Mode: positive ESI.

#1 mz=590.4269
up to 10%: m/z 69.961; 107.071; 127.148; 130.086; 131.071 [C6H11O3+]; 135.081; 147.081 [C10H11O+]; 149.096 [C10H13O+]; 163.112; 175.096; 191.106; 193.123; 209.117; 221.138; 235.133; 255.159; 273.221; 335.257; 359.207; 447.258; 590.431 [precursor]
10 to 30%: m/z 57.071 [C4H9+]; 85.102 [C6H13+]; 87.045 [C4H7O2+]; 121.065 [C8H9O+]; 165.091 [C10H13O2+]; 177.112; 247.206 [C17H27O+]; 573.401 [C31H57O9+]
30 to 70%: m/z 71.086 [C5H11+]; 133.086; 291.232 [C19H31O2+]
over 70%: m/z 89.060
Assignment: [M+NH4]+ of C31H56O9; a weak lead is CCCCCCCCCc1ccc(OCCOCCOCCOCCOCCOCCOCCOCCO)cc1 or something close to it. Class: Phenol ethers. Eluted at 644 s.
Candidates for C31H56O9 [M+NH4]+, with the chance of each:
  CCCCCCCCCc1ccc(OCCOCCOCCOCCOCCOCCOCCOCCO)cc1: 30%
  CCCCCCC(C)(C)c1ccc(OCCOCCOCCOCCOCCOCCOCCOCCO)cc1: 20%
  not listed: 50%

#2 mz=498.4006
up to 10%: m/z 55.055; 69.071; 69.970; 69.974; 80.949; 83.086 [C6H11+]; 87.045; 90.977; 97.101; 103.076 [C5H11O2+]; 107.070 [C4H11O3+]; 130.086; 131.071; 158.964; 195.122; 221.137; 226.952; 239.148; 283.145; 327.199; 341.217 [C15H33O8+]; 481.373
10 to 30%: m/z 59.050 [C3H7O+]; 99.117 [C7H15+]; 141.164 [C10H21+]; 177.112 [C8H17O4+]
30 to 70%: m/z 57.071 [C4H9+]; 283.175 [C12H27O7+]
over 70%: m/z 71.086 [C5H11+]; 85.102 [C6H13+]; 89.060 [C4H9O2+]; 133.086 [C6H13O3+]
Assignment: [M+NH4]+ of C25H52O8; a weak lead is CCCCCCCCCCCOCCOCCOCCOCCOCCOCCOCCO or something close to it. Class: Organooxygen compounds. Eluted at 636 s.
Candidates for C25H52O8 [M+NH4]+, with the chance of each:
  CCCCCCCCCCOCC(C)OCCOCCOCCOCCOCCOCCO: 30%
  CCCCCCCCCCCOCCOCCOCCOCCOCCOCCOCCO: 12%
  not listed: 58%

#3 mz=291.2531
up to 10%: m/z 73.065; 99.117; 107.071 [C4H11O3+]; 130.086
10 to 30%: m/z 57.071 [C4H9+]; 85.102 [C6H13+]; 133.086; 151.097 [C6H15O4+]
30 to 70%: m/z 71.086 [C5H11+]
over 70%: m/z 89.060
Assignment: [M+H]+ of C16H34O4; a weak lead is 2-[2-(2-decoxyethoxy)ethoxy]ethanol, CCCCCCCCCCOCCOCCOCCO or something close to it. Class: Organooxygen compounds. Eluted at 617 s.
Candidates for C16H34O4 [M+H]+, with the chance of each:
  2-[2-(2-decoxyethoxy)ethoxy]ethanol, CCCCCCCCCCOCCOCCOCCO: 54%
  2-[2-(2-decan-2-yloxyethoxy)ethoxy]ethanol, CCCCCCCCC(C)OCCOCCOCCO: 4%
  not listed: 42%

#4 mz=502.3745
up to 10%: m/z 87.045 [C4H7O2+]; 91.055; 93.070; 107.071 [C4H11O3+]; 119.050; 127.148; 130.086; 135.081; 147.081 [C10H11O+]; 149.096; 191.106; 271.154 [C14H23O5+]; 315.180; 335.259; 502.372 [precursor]
10 to 30%: m/z 57.071 [C4H9+]; 85.102 [C6H13+]; 177.112; 209.117 [C12H17O3+]; 247.206 [C17H27O+]; 485.348 [C27H49O7+]
30 to 70%: m/z 71.086 [C5H11+]; 121.065 [C8H9O+]; 133.086; 165.091 [C10H13O2+]; 291.232; 359.207 [C18H31O7+]
over 70%: m/z 89.060
Assignment: [M+NH4]+ of C27H48O7; a weak lead is CCCCCCCCCc1ccc(OCCOCCOCCOCCOCCOCCO)cc1 or something close to it. Class: Benzene and substituted derivatives. Eluted at 647 s.
Candidates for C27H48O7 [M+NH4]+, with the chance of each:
  CCCCCCC(C)(C)c1ccc(OCCOCCOCCOCCOCCOCCO)cc1: 21%
  CCCCCCCCCc1ccc(OCCOCCOCCOCCOCCOCCO)cc1: 14%
  not listed: 65%

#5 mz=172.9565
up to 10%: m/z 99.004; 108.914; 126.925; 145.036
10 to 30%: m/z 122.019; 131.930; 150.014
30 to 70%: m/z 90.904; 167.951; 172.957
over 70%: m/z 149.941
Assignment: Likely iron adduct ion: FeC4H6N2Cl+. Eluted at 636 s.

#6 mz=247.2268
up to 10%: m/z 64.978; 90.977; 99.117; 130.086
30 to 70%: m/z 57.071 [C4H9+]; 71.086 [C5H11+]; 85.102 [C6H13+]
over 70%: m/z 89.060; 107.071 [C4H11O3+]
Assignment: [M+H]+ of C14H30O3; a weak lead is 2-(2-decoxyethoxy)ethanol, CCCCCCCCCCOCCOCCO or something close to it. Class: Organooxygen compounds. Eluted at 618 s.
Candidates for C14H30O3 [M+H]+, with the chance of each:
  2-(2-decoxyethoxy)ethanol, CCCCCCCCCCOCCOCCO: 69%
  not listed: 31%

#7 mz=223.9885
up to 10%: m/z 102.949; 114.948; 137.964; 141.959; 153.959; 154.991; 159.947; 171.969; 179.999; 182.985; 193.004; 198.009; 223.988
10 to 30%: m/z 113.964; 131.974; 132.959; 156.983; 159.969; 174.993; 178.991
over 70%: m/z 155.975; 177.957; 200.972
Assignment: Likely inorganic or metal-containing ion. Eluted at 640 s.

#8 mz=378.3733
up to 10%: m/z 55.055 [C4H7+]; 57.071 [C4H9+]; 67.055 [C5H7+]; 69.071 [C5H9+]; 71.086 [C5H11+]; 79.055; 80.948; 81.070 [C6H9+]; 83.086 [C6H11+]; 85.102; 95.086 [C7H11+]; 97.102 [C7H13+]; 98.020; 107.086 [C8H11+]; 109.102 [C8H13+]; 111.117 [C8H15+]; 114.092; 119.086; 121.102; 123.117 [C9H15+]; 125.133; 135.117 [C10H15+]; 137.133 [C10H17+]; 142.159 [C9H20N+]; 227.201; 228.204; 297.834; 325.242; 331.335; 332.253; 349.347 [C24H45O+]; 361.346
10 to 30%: m/z 332.293
over 70%: m/z 378.373 [precursor]
Assignment: Composition C25H48NO+; not identified further. Eluted at 640 s.

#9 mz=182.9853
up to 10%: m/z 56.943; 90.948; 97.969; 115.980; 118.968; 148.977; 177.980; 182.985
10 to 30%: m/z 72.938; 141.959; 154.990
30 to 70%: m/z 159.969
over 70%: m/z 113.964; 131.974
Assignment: Likely inorganic or metal-containing ion. Eluted at 636 s.

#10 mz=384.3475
up to 10%: m/z 55.055 [C4H7+]; 67.055 [C5H7+]; 80.948; 86.061; 93.070 [C7H9+]; 97.065 [C6H9O+]; 100.076 [C5H10NO+]; 107.086 [C8H11+]; 111.081 [C7H11O+]; 114.091 [C6H12NO+]; 125.096 [C8H13O+]; 125.132 [C9H17+]; 142.123 [C8H16NO+]; 149.132 [C11H17+]; 156.138; 163.148 [C12H19+]; 177.164 [C13H21+]; 338.383
10 to 30%: m/z 57.071 [C4H9+]; 69.071 [C5H9+]; 71.086 [C5H11+]; 81.071 [C6H9+]; 85.102 [C6H13+]; 90.977; 95.086 [C7H11+]; 97.102 [C7H13+]; 109.101 [C8H13+]; 111.117 [C8H15+]; 121.102 [C9H13+]; 123.117 [C9H15+]; 128.107 [C7H14NO+]; 135.117 [C10H15+]; 303.304
30 to 70%: m/z 83.086 [C6H11+]; 321.316 [C22H41O+]
over 70%: m/z 338.342
Assignment: Likely formula C23H45NO3 ([M+H]+, ion C23H46NO3+). Eluted at 648 s.
Candidates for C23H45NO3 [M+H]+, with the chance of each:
  23-amino-23-oxotricosanoic acid, NC(=O)CCCCCCCCCCCCCCCCCCCCCC(=O)O: 14%
  not listed: 86%

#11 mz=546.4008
up to 10%: m/z 87.045 [C4H7O2+]; 93.070; 107.071 [C4H11O3+]; 119.049; 127.148; 130.087; 135.081; 147.080 [C10H11O+]; 149.096; 163.112; 191.107; 221.138; 291.263; 315.181; 335.259; 359.208; 546.398 [precursor]
10 to 30%: m/z 57.071 [C4H9+]; 85.102 [C6H13+]; 121.065 [C8H9O+]; 165.091 [C10H13O2+]; 177.112; 209.117 [C12H17O3+]; 247.206 [C17H27O+]; 403.232; 529.373
30 to 70%: m/z 71.086 [C5H11+]; 133.086; 291.232 [C19H31O2+]
over 70%: m/z 89.060
Assignment: [M+NH4]+ of C29H52O8; a weak lead is CCCCCCCCCc1ccc(OCCOCCOCCOCCOCCOCCOCCO)cc1 or something close to it. Class: Benzene and substituted derivatives. Eluted at 645 s.
Candidates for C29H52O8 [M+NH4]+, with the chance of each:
  CCCCCCCCCc1ccc(OCCOCCOCCOCCOCCOCCOCCO)cc1: 22%
  CCCCCCC(C)(C)c1ccc(OCCOCCOCCOCCOCCOCCOCCO)cc1: 18%
  not listed: 60%

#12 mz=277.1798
up to 10%: m/z 179.107 [C11H15O2+]; 219.138; 230.958
10 to 30%: m/z 57.071 [C4H9+]
over 70%: m/z 235.169 [C15H23O2+]; 277.180 [precursor]
Assignment: [M+H]+ of C17H24O3; a weak lead is (2,6-ditert-butyl-4-formylphenyl) acetate, CC(=O)Oc1c(C(C)(C)C)cc(C=O)cc1C(C)(C)C or something close to it. Eluted at 626 s.
Candidates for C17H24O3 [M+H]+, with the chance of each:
  (2,6-ditert-butyl-4-formylphenyl) acetate, CC(=O)Oc1c(C(C)(C)C)cc(C=O)cc1C(C)(C)C: 21%
  (2,4-ditert-butyl-6-formylphenyl) acetate, CC(=O)Oc1c(C=O)cc(C(C)(C)C)cc1C(C)(C)C: 5%
  (3,6-ditert-butyl-2-formylphenyl) acetate, CC(=O)Oc1c(C(C)(C)C)ccc(C(C)(C)C)c1C=O: 3%
  CC(=O)OC=C1C=C(C(C)(C)C)C(=O)C(C(C)(C)C)=C1: 3%
  not listed: 68%

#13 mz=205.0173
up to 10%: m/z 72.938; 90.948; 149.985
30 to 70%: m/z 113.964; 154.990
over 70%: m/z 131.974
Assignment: Likely inorganic or metal-containing ion. Eluted at 620 s.

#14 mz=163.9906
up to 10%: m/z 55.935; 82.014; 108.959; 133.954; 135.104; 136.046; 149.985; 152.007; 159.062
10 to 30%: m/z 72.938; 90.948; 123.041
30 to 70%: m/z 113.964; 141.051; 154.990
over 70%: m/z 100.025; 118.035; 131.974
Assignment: Likely iron adduct ion: FeC5H6N3+. Eluted at 635 s.

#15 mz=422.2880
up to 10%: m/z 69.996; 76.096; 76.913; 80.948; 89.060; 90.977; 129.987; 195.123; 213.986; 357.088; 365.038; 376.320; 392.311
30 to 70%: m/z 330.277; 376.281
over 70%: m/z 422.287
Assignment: Tentative composition C22H41NNaO5+. This ion alone may not settle the call. Eluted at 635 s.

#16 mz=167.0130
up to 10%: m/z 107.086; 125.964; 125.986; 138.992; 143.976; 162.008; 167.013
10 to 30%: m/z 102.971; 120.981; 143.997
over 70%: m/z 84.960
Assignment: Likely inorganic or metal-containing ion. Eluted at 647 s.

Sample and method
Method: laboratory 7
Run type: blank
Dataset: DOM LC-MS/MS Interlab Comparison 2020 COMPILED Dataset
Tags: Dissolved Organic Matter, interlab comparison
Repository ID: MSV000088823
